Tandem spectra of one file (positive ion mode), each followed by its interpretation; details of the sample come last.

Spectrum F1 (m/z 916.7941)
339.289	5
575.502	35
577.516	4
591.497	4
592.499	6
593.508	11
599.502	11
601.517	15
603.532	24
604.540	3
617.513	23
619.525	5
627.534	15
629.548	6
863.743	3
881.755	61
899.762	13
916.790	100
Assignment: Mass differences fit H2O + NH3 to 881.755. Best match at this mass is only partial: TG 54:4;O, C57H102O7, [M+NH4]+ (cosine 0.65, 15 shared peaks). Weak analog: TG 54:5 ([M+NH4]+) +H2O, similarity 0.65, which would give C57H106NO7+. Retention time: 569 s.

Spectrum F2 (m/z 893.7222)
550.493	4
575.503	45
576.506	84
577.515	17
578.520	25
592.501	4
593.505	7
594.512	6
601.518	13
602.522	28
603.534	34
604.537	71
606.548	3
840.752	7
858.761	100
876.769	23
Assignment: The ion is C55H98NaO7+. Another ion of the same compound would help confirm this. Retention time: 569 s.

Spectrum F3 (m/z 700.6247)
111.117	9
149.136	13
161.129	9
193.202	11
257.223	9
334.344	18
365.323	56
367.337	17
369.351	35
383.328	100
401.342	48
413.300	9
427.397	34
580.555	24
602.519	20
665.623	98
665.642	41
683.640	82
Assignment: Ion formula probably C45H82NO4+. Retention time: 568 s.

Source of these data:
Organism: Homo sapiens
Sample: strain: Huh-7; material: cultured liver cells; method: positive mode QTOF
Dataset: Metabolomics Workbench ST000665 - GNPS - Nonalcoholic fatty liver disease (NAFLD) Studies
Keywords: Metabolomics Workbench, ST000665, MS analysis
